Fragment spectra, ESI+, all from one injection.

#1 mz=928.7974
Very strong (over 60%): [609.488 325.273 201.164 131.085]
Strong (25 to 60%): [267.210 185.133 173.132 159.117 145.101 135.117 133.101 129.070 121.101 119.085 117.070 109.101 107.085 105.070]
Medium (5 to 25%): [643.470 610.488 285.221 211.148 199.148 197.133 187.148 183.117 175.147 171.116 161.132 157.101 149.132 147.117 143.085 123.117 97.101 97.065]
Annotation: Small ions: 173.132 C13H17+, 171.116 C13H15+, 161.132 C12H17+, 159.117 C12H15+, 157.101 C12H13+, 149.132 C11H17+, 147.117 C11H15+, 145.101 C11H13+, 143.085 C11H11+, 135.117 C10H15+, 133.101 C10H13+, 131.085 C10H11+, 129.070 C10H9+, 123.117 C9H15+, 121.101 C9H13+, 119.085 C9H11+, 117.070 C9H9+, 109.101 C8H13+, 107.085 C8H11+, 105.070 C8H9+, 97.101 C7H13+, 97.065 C6H9O+. Formula: undetermined. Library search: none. The spectrum may be mixed. Elutes at 1201 s. Collision energy 30.

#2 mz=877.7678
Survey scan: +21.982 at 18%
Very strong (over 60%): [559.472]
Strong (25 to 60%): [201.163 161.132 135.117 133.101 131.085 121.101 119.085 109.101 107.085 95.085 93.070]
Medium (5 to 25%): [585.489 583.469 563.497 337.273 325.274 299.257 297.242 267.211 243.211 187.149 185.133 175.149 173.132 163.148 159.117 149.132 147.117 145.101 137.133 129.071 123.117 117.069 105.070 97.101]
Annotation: Best ion formula, uncertain: C54H102NO7+. Elutes at 1200 s. Collision energy 30.

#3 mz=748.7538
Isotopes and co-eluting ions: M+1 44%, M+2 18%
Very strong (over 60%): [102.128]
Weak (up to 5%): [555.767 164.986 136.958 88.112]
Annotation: Best ion formula, uncertain: C49H98NO3+. Estimated probability 0.72. Elutes at 1203 s. Collision energy 30.
Peak formulas, by exact mass: 88.112: C5H14N+; 102.128: C6H16N+

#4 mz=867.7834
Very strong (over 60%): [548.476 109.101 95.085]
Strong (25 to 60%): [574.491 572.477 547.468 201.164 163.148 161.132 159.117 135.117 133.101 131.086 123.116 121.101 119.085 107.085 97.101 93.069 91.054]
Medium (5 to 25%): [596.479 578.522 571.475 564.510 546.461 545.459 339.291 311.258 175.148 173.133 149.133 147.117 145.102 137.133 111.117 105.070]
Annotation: Small ions: 173.133 C13H17+, 161.132 C12H17+, 159.117 C12H15+, 149.133 C11H17+, 147.117 C11H15+, 135.117 C10H15+, 133.101 C10H13+, 131.086 C10H11+, 123.116 C9H15+, 121.101 C9H13+, 119.085 C9H11+, 111.117 C8H15+, 109.101 C8H13+, 107.085 C8H11+, 105.070 C8H9+, 97.101 C7H13+, 95.085 C7H11+, 93.069 C7H9+, 91.054 C7H7+. Often a marker: 91.054 (benzyl or tropylium); isomers are possible. Formula: undetermined. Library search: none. The spectrum may be mixed. Elutes at 1200 s. Collision energy 30.

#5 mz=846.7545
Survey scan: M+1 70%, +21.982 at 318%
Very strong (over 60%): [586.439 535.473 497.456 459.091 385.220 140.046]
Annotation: Best ion formula, uncertain: C53H100NO6+. Elutes at 1202 s. Collision energy 30.

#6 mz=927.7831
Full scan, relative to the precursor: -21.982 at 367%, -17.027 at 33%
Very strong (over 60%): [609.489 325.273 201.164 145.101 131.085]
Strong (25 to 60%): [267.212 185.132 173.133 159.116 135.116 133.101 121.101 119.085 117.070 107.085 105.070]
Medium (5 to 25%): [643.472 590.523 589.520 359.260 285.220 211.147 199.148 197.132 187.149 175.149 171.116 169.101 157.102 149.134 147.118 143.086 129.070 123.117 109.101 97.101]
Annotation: Small ions: 171.116 C13H15+, 169.101 C13H13+, 159.116 C12H15+, 145.101 C11H13+, 143.086 C11H11+, 135.116 C10H15+, 133.101 C10H13+, 131.085 C10H11+, 129.070 C10H9+, 123.117 C9H15+, 121.101 C9H13+, 119.085 C9H11+, 117.070 C9H9+, 109.101 C8H13+, 107.085 C8H11+, 105.070 C8H9+, 97.101 C7H13+. Formula: undetermined. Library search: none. Elutes at 1202 s. Collision energy 30.

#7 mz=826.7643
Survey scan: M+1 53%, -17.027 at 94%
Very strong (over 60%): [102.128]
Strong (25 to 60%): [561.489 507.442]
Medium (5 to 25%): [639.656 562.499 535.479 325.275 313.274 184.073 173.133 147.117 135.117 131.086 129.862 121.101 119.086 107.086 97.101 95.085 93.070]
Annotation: Small ions: 147.117 C11H15+, 135.117 C10H15+, 131.086 C10H11+, 121.101 C9H13+, 119.086 C9H11+, 107.086 C8H11+, 102.128 C6H16N+, 97.101 C7H13+, 95.085 C7H11+, 93.070 C7H9+. Formula: undetermined. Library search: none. Elutes at 1200 s. Collision energy 30.

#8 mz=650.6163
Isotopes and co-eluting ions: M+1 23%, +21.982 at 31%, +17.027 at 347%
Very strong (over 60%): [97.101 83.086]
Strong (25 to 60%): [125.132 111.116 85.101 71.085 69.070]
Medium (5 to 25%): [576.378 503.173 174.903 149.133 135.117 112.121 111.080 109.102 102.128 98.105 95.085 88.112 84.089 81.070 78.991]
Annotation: Best ion formula, uncertain: C42H81O4+. The selected precursor is its M+1 isotope peak. Estimated probability 0.79. Elutes at 1200 s. Collision energy 30.

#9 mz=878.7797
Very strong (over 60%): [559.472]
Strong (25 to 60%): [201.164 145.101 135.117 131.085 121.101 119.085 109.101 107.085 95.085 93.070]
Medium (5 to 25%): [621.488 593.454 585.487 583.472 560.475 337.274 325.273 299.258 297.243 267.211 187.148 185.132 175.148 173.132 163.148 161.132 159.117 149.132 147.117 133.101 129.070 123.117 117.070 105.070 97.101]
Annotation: Small ions: 173.132 C13H17+, 163.148 C12H19+, 161.132 C12H17+, 159.117 C12H15+, 149.132 C11H17+, 147.117 C11H15+, 145.101 C11H13+, 135.117 C10H15+, 133.101 C10H13+, 131.085 C10H11+, 129.070 C10H9+, 123.117 C9H15+, 121.101 C9H13+, 119.085 C9H11+, 117.070 C9H9+, 109.101 C8H13+, 107.085 C8H11+, 105.070 C8H9+, 97.101 C7H13+, 95.085 C7H11+, 93.070 C7H9+. Formula: undetermined. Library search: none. The spectrum may be mixed. Elutes at 1200 s. Collision energy 30.

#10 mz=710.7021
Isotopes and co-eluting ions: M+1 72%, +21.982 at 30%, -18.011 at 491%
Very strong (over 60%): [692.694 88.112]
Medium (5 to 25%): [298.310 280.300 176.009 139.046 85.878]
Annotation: Tentatively the lipid Cer 45:0;O3 (C45H91NO4, [M+H]+). This scan alone may not settle the call. Estimated probability 0.52. Elutes at 1202 s. Collision energy 30.
Peak formulas, by exact mass: 88.112: C5H14N+; 280.300: C19H38N+; 298.310: C19H40NO+

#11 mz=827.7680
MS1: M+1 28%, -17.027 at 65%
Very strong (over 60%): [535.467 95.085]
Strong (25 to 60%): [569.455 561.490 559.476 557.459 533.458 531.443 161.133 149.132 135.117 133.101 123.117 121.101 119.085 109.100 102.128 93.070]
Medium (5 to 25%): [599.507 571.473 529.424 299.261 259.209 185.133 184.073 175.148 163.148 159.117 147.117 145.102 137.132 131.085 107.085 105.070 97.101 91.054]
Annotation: Small ions: 163.148 C12H19+, 161.133 C12H17+, 149.132 C11H17+, 137.132 C10H17+, 135.117 C10H15+, 133.101 C10H13+, 131.085 C10H11+, 123.117 C9H15+, 121.101 C9H13+, 119.085 C9H11+, 107.085 C8H11+, 105.070 C8H9+, 102.128 C6H16N+, 97.101 C7H13+, 95.085 C7H11+, 93.070 C7H9+, 91.054 C7H7+. Often a marker: 91.054 (benzyl or tropylium); isomers are possible. Formula: undetermined. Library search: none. Elutes at 1200 s. Collision energy 30.

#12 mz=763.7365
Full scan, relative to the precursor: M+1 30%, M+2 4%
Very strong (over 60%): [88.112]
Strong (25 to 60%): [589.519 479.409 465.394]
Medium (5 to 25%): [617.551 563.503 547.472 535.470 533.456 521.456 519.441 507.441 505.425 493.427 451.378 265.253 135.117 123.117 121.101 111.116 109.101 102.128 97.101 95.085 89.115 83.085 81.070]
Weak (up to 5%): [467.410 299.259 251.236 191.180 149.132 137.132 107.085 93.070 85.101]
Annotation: Small ions: 135.117 C10H15+, 123.117 C9H15+, 121.101 C9H13+, 111.116 C8H15+, 109.101 C8H13+, 102.128 C6H16N+, 97.101 C7H13+, 95.085 C7H11+, 88.112 C5H14N+, 83.085 C6H11+, 81.070 C6H9+. Formula: undetermined. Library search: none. Elutes at 1202 s. Collision energy 30.

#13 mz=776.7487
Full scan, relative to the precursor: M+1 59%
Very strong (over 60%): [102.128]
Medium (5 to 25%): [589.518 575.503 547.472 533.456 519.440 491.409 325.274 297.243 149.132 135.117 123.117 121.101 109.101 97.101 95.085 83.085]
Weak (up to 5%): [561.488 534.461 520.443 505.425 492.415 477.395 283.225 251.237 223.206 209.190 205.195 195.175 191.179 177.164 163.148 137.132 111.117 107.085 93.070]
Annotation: Small ions: 149.132 C11H17+, 135.117 C10H15+, 123.117 C9H15+, 121.101 C9H13+, 109.101 C8H13+, 102.128 C6H16N+, 97.101 C7H13+, 95.085 C7H11+, 83.085 C6H11+. Formula: undetermined. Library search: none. Elutes at 1202 s. Collision energy 30.

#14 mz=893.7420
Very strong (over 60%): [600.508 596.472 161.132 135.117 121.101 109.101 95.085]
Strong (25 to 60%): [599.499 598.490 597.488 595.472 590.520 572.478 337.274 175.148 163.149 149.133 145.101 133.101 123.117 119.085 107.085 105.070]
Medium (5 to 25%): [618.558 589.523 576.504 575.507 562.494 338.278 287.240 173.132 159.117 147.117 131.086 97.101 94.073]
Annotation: Best ion formula, uncertain: C57H98NO6+. Elutes at 1201 s. Collision energy 30.

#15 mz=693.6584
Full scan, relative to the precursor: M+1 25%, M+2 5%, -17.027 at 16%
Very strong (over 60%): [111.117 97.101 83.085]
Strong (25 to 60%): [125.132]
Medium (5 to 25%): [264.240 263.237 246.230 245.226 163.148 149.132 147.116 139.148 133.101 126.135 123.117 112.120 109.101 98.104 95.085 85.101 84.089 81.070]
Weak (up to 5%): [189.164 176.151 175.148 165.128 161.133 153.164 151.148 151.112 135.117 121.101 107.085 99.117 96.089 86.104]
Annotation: Best ion formula, uncertain: C44H86NO4+. The selected precursor is its M+1 isotope peak. Estimated probability 0.87. Elutes at 1201 s. Collision energy 30.

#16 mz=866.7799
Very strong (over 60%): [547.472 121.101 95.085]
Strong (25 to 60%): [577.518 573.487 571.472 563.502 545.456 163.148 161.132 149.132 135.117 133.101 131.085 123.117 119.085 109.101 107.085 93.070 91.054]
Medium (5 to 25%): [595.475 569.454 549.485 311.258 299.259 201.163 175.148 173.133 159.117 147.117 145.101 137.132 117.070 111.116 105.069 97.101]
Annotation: Best ion formula, uncertain: C53H104NO7+. The call may need more than this one scan. Estimated probability 0.77. The spectrum may be mixed. Elutes at 1200 s. Collision energy 30.
Peak formulas, by exact mass: 91.054: C7H7+; 93.070: C7H9+; 95.085: C7H11+; 97.101: C7H13+; 105.069: C8H9+; 107.085: C8H11+; 109.101: C8H13+; 111.116: C8H15+; 117.070: C9H9+; 119.085: C9H11+; 121.101: C9H13+; 123.117: C9H15+; 131.085: C10H11+; 133.101: C10H13+; 135.117: C10H15+; 137.132: C10H17+; 145.101: C11H13+; 147.117: C11H15+; 149.132: C11H17+; 159.117: C12H15+; 161.132: C12H17+; 163.148: C12H19+; 173.133: C13H17+; 175.148: C13H19+; 201.163: C15H21+; 311.258: C19H35O3+; 549.485: C35H65O4+; 563.502: C36H67O4+; 577.518: C37H69O4+

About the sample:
Organism: Caenorhabditis elegans
Acquired on: Thermo Orbitrap ID-X Tribrid
Medium: NGM plates with OP50, 51 mM NaCl
Material: whole worms (day 1 adults)
Method: positive mode lipidomics, C18
Time: day 1 adult
Genotype: wild type
This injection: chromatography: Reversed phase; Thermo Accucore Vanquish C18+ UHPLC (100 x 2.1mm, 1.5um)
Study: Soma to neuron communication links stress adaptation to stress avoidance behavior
